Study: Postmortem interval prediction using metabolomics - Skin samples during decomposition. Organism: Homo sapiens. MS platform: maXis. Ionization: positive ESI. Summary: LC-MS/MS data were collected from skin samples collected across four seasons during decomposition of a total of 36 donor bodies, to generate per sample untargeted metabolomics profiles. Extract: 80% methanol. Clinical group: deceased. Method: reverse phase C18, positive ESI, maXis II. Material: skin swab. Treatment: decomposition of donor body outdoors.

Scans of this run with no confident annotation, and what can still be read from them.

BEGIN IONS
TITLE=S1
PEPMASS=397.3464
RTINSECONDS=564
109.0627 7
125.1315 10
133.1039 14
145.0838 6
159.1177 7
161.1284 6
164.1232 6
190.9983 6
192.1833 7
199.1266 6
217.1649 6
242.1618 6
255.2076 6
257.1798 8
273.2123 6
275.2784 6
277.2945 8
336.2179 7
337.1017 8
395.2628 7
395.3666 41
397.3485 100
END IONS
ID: Best ion formula, uncertain: C28H45O+. This scan alone may not settle the call.

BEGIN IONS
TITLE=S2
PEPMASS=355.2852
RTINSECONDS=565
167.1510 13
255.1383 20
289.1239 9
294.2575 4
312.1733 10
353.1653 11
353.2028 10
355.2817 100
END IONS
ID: Best ion formula, uncertain: C21H39O4+. This scan alone may not settle the call.

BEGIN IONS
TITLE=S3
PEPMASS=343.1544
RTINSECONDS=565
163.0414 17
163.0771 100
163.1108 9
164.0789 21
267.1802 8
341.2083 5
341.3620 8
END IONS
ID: [M+H]+ of C20H22O5; best candidate, uncertain: Di(propylene glycol) dibenzoate, CC(COCC(C)OC(=O)c1ccccc1)OC(=O)c1ccccc1. This scan alone may not settle the call. Estimated probability 0.66.
Fragment ions: 163.0771 C10H11O2+ | 163.1108 C11H15O+
Possible structures for C20H22O5 [M+H]+ (probability): 66% Di(propylene glycol) dibenzoate, CC(COCC(C)OC(=O)c1ccccc1)OC(=O)c1ccccc1 | 8% 3-(3-benzoyloxypropoxy)propyl benzoate, O=C(OCCCOCCCOC(=O)c1ccccc1)c1ccccc1 | 7% 2-(2-benzoyloxypropoxy)propyl benzoate, CC(COC(=O)c1ccccc1)OCC(C)OC(=O)c1ccccc1 | 19% something else

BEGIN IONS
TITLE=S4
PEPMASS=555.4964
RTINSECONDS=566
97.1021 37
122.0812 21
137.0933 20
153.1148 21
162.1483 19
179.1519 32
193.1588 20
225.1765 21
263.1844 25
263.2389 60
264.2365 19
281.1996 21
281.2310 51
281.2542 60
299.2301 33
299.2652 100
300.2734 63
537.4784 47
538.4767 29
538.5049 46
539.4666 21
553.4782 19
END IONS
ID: Best ion formula, uncertain: C34H67O5+. This scan alone may not settle the call. Much of the strong signal is not assigned to this ion.

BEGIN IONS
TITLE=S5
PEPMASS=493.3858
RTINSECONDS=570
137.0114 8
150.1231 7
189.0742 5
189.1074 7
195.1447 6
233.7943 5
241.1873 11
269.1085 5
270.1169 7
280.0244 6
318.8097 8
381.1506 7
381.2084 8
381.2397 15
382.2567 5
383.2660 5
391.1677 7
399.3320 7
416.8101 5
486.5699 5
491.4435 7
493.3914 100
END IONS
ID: Best ion formula, uncertain: C28H54NaO5+. This scan alone may not settle the call.

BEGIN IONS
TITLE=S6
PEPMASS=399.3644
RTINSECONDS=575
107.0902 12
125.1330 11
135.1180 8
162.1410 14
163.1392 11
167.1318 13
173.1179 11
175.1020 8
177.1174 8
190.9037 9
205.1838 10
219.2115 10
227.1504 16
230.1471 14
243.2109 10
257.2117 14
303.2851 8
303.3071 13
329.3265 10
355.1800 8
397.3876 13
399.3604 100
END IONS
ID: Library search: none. No confident formula. Fragments with one fitting formula: 135.1180 C10H15+, 125.1330 C9H17+.

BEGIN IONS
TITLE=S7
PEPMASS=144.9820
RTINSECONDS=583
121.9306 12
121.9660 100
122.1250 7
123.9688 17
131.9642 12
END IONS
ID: Ion formula C5H2N2NaS+; adduct and structure open. This scan alone may not settle the call. Much of the strong signal is not assigned to this ion.

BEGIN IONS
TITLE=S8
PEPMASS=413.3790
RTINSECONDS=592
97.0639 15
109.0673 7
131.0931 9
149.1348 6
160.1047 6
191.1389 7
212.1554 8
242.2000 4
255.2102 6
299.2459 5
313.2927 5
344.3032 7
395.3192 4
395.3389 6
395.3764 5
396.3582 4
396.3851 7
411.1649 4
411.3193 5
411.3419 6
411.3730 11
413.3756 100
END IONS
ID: Best ion formula, uncertain: C29H49O+. This scan alone may not settle the call.

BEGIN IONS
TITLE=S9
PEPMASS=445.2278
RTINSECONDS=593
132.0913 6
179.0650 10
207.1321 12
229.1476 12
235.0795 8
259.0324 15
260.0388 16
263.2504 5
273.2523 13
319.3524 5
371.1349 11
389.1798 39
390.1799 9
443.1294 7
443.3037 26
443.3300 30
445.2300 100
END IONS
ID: Best ion formula, uncertain: C20H39NaO7P+. This scan alone may not settle the call.

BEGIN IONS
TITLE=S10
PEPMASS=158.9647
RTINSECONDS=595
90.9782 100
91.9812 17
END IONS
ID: Reads as salt cluster ion (C2H2O4Na3+). This scan alone may not settle the call. Estimated probability 0.94.

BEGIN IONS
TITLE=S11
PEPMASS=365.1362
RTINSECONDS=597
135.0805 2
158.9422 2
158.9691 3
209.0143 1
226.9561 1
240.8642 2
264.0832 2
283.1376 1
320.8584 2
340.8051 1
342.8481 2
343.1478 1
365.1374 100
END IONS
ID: Best ion formula, uncertain: C20H22NaO5+. Another ion of the same compound would help confirm this.

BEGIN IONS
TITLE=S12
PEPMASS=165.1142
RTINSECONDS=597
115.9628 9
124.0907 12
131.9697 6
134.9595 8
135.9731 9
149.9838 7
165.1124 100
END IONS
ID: Best ion formula, uncertain: C8H13N4+. This scan alone may not settle the call.

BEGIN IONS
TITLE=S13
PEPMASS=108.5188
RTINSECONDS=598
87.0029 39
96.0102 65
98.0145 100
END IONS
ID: Reads as inorganic or metal-containing ion. This scan alone may not settle the call. Estimated probability 0.78.

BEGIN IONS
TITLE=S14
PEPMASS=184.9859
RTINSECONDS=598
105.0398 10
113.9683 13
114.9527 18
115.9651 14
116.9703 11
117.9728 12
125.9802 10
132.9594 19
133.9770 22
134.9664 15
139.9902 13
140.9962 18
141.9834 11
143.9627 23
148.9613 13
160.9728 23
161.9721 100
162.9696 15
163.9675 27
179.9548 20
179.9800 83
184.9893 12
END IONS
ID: Reads as inorganic or metal-containing ion. This scan alone may not settle the call. Estimated probability 0.78.

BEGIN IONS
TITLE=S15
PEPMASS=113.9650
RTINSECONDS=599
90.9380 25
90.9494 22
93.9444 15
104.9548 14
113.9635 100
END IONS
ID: Reads as iron adduct ion (FeC2H4NO+). This scan alone may not settle the call. Estimated probability 0.94.

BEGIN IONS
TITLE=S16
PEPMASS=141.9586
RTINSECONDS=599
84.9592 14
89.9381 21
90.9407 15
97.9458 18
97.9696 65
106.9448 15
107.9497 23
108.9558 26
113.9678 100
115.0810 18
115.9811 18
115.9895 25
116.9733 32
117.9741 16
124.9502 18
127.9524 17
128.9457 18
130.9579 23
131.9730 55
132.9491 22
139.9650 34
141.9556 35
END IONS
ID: Reads as inorganic or metal-containing ion. This scan alone may not settle the call. Estimated probability 0.78.

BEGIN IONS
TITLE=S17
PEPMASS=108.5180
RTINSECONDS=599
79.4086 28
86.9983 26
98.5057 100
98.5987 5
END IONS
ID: Reads as inorganic or metal-containing ion. This scan alone may not settle the call. Estimated probability 0.78.

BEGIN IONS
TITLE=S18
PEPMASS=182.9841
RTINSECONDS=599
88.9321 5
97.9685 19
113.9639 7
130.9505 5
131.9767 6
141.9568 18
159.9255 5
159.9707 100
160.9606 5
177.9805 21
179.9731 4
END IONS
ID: Reads as inorganic or metal-containing ion. Estimated probability 0.80.

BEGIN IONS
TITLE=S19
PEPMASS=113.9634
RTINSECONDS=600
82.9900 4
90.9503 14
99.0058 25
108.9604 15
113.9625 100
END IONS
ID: Reads as inorganic or metal-containing ion. This scan alone may not settle the call. Estimated probability 0.78.

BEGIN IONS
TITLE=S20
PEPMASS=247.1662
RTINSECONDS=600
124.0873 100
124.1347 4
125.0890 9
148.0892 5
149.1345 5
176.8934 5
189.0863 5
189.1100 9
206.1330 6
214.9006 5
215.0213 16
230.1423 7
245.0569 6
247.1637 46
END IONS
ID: Ion formula C12H19N6+; adduct and structure open. This scan alone may not settle the call. Estimated probability 0.97.
Fragment ions: 124.0873 C6H10N3+ | 230.1423 C12H16N5+ (NH3 lost)
